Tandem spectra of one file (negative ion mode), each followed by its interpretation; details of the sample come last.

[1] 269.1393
strong (>30%): 72.993 [C2HO3-] 133.892
Call: The ion is C14H21O5-. This scan alone may not settle the call. The spectrum may be mixed. Retention 4.1 min. Collision energy 30.

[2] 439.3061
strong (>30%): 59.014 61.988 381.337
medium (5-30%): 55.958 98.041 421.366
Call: Tentative composition C25H43O6-. This scan alone may not settle the call. The spectrum may be mixed. Retention 4.1 min. Collision energy 30.

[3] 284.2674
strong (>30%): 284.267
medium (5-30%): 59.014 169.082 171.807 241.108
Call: Tentative composition C18H35O2-. What was isolated is the M+1 isotope of that ion. Retention 4.1 min. Collision energy 30.

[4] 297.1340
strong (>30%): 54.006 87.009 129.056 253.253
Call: Tentative composition C15H21O6-. The spectrum may be mixed. Retention 4.1 min. Collision energy 30.

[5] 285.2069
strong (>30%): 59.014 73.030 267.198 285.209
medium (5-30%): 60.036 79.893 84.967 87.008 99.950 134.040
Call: The ion is C16H29O4-. The spectrum may be mixed. Retention 4.1 min. Collision energy 30.

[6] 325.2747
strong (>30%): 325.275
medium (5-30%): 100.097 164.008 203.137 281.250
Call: Tentative composition C20H37O3-. The spectrum may be mixed. Retention 4.0 min. Collision energy 30.

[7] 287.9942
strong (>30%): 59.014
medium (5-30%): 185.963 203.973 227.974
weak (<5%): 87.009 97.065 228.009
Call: Losses from the precursor: C2H4O2 to 227.974. Candidate ion formulas, none certain: C8H8N3O5P2- 0.42; C10H8Cl2N3O3- 0.28. Retention 4.1 min. Collision energy 30.

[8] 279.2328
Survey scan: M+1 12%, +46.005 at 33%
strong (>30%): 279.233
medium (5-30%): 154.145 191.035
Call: Tentative composition C18H31O2-. This scan alone may not settle the call. Retention 4.1 min. Collision energy 30.

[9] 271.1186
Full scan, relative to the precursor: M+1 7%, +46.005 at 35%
strong (>30%): 59.014 [C2H3O2-] 87.009 [C3H3O3-] 212.007 213.914 266.774 271.119 [C13H19O6- (precursor)]
Call: Tentative composition C13H19O6-. Retention 4.1 min. Collision energy 30.

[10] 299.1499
strong (>30%): 57.035 [C3H5O-] 59.014 [C2H3O2-] 87.009 [C3H3O3-] 217.004 245.093 299.149 [C15H23O6- (precursor)]
Call: The ion is C15H23O6-. This ion alone may not settle the call. The spectrum may be mixed. Retention 4.1 min. Collision energy 30.

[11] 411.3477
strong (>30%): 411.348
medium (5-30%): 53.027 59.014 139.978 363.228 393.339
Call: The ion is C25H47O4-. The spectrum may be mixed. Retention 4.1 min. Collision energy 30.

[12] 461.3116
strong (>30%): 59.014 [C2H3O2-] 255.234
medium (5-30%): 97.066 [C6H9O-] 113.061 [C6H9O2-] 165.210
Call: Tentative composition C24H45O8-. This ion alone may not settle the call. The spectrum may be mixed. Retention 4.1 min. Collision energy 30.

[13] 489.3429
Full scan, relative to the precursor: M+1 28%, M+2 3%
strong (>30%): 59.014 [C2H3O2-]
medium (5-30%): 60.017 61.988 101.051 281.248 [C18H33O2-] 282.253
weak (<5%): 275.148
Call: Tentative composition C26H49O8-. This scan alone may not settle the call. Retention 4.1 min. Collision energy 30.

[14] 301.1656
strong (>30%): 59.014 [C2H3O2-] 301.167 [C15H25O6- (precursor)]
medium (5-30%): 56.001 113.061 [C6H9O2-]
Call: Tentative composition C15H25O6-. The spectrum may be mixed. Retention 4.1 min. Collision energy 30.

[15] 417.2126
strong (>30%): 59.014 [C2H3O2-]
medium (5-30%): 243.124 [C12H19O5-] 285.121 335.278 399.288
Call: Tentative composition C20H33O9-. The spectrum may be mixed. Retention 4.1 min. Collision energy 30.

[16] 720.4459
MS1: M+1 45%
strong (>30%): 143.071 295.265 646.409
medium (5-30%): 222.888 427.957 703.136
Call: Candidate ion formulas, none certain: C36H67NO11P- 0.53. Top candidate: [M-H]- of C36H68NO11P. Under C36H67NO11P-: fragment formulas: 646.409 C33H61NO9P-, 295.265 C19H35O2-, 143.071 C7H11O3-. Retention 4.0 min. Collision energy 30.

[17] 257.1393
strong (>30%): 153.093 [C9H13O2-] 257.140 [C13H21O5- (precursor)]
medium (5-30%): 65.017 87.009 [C3H3O3-] 113.061 [C6H9O2-] 139.077 [C8H11O2-] 155.072 [C8H11O3-]
Call: Tentative composition C13H21O5-. The spectrum may be mixed. Retention 4.1 min. Collision energy 30.

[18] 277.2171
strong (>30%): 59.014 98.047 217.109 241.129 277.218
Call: The ion is C18H29O2-. This scan alone may not settle the call. The spectrum may be mixed. Retention 4.1 min. Collision energy 30.

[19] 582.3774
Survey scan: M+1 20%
strong (>30%): 283.264 [C18H35O2-] 293.071 508.338
medium (5-30%): 95.893 101.025 [C4H5O3-] 135.963 225.008 311.691 361.135 575.640
Call: Tentatively the lipid LPC 18:0 (C26H54NO7P, [M+CH3COO]-). This scan alone may not settle the call. Retention 4.1 min. Collision energy 30.

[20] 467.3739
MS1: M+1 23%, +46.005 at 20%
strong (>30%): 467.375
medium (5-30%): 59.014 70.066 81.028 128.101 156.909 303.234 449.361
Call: Tentative composition C28H51O5-. This scan alone may not settle the call. Retention 4.1 min. Collision energy 30.

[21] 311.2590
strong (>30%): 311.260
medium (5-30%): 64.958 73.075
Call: Tentative composition C19H35O3-. This scan alone may not settle the call. The spectrum may be mixed. Retention 4.1 min. Collision energy 30.

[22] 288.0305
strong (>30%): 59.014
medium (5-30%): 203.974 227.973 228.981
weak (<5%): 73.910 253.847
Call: Candidate ion formulas, none certain: C11H12Cl2N3O2- 0.12. The spectrum may be mixed. Retention 4.1 min. Collision energy 30.

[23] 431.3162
strong (>30%): 59.014 [C2H3O2-] 87.009 [C3H3O3-] 121.066 [C8H9O-]
medium (5-30%): 120.976 261.112 371.350
Call: Tentative composition C27H43O4-. The spectrum may be mixed. Retention 4.1 min. Collision energy 30.

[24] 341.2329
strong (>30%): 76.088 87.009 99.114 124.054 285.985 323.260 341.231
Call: Tentative composition C19H33O5-. The spectrum may be mixed. Retention 4.1 min. Collision energy 30.

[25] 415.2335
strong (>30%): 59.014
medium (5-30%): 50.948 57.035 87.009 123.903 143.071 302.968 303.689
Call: Unknown. The spectrum may be mixed. Retention 4.1 min. Collision energy 30.

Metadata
Sample origin: Caenorhabditis elegans
Instrument: Thermo Orbitrap ID-X Tribrid
This injection: method: negative mode lipidomics, C18; medium: NGM plates with OP50, 51 mM NaCl; time: day 1 adult; genotype: wild type; material: whole worms (day 1 adults); chromatography: Reversed phase; Thermo Accucore Vanquish C18+ UHPLC (100 x 2.1mm, 1.5um)
Study: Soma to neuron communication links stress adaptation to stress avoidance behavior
